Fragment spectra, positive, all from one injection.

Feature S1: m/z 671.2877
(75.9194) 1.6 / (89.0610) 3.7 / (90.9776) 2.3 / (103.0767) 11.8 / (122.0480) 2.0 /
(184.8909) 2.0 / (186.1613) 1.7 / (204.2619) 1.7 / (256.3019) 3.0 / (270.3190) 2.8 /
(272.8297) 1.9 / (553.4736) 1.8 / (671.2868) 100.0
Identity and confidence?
Ion formula probably C30H48NaO15+. This ion alone may not settle the call. tR 10.9 min.

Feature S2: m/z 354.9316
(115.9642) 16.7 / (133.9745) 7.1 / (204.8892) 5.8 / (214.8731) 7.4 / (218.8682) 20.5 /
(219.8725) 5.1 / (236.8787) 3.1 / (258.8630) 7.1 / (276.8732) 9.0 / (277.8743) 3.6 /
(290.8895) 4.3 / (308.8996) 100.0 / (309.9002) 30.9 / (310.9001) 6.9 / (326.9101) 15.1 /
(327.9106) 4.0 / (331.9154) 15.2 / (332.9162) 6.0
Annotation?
Likely inorganic or metal-containing ion. tR 10.9 min.

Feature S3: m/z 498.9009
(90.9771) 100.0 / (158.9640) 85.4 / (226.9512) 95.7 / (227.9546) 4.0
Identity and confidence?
Reads as salt cluster ion (C7H3O10F6Na6+). tR 10.8 min.

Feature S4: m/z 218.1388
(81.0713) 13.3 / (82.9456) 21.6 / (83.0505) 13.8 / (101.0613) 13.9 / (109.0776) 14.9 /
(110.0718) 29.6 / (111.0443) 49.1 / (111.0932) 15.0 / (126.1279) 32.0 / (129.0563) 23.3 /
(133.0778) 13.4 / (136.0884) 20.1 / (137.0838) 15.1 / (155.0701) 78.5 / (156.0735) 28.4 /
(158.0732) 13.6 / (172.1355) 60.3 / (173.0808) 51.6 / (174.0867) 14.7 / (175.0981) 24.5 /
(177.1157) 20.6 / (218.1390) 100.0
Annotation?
Fragments: 173.0808 C8H13O4+, 172.1355 C9H18NO2+. Ion formula probably C10H20NO4+. tR 10.9 min.

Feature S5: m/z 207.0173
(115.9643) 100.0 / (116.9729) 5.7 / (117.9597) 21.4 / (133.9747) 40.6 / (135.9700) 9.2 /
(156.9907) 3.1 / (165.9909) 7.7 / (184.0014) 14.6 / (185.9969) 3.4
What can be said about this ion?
Likely inorganic or metal-containing ion. tR 10.9 min.

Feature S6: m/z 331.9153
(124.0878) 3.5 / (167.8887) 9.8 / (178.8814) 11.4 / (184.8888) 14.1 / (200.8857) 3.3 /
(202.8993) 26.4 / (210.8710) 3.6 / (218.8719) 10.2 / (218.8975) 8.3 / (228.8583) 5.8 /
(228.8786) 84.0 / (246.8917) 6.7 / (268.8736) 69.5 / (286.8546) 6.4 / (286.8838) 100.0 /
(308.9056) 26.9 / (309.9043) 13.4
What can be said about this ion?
Likely inorganic or metal-containing ion. tR 10.9 min.

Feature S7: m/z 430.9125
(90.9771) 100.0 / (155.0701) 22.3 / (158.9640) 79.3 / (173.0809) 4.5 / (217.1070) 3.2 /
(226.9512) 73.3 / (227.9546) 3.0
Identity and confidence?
Likely inorganic or metal-containing ion. tR 10.8 min.

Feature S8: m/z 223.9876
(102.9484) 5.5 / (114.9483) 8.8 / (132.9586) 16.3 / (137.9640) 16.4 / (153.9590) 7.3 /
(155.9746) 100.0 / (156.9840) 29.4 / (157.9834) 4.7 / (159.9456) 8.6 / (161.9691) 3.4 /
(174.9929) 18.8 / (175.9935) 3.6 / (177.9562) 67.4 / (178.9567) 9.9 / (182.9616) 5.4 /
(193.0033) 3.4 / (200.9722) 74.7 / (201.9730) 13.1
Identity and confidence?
Likely inorganic or metal-containing ion. tR 10.9 min.

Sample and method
Organism or sample type: Homo sapiens
Acquired on: Q Exactive
Preparation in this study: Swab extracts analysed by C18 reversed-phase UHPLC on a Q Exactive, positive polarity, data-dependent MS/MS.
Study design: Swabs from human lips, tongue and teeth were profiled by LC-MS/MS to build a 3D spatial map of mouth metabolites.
Material: mouth swab
Method: C18 RP-UHPLC, Q Exactive, positive mode
Title: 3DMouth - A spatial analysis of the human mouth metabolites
Keywords: Human, Swab, Mouth, Teeth
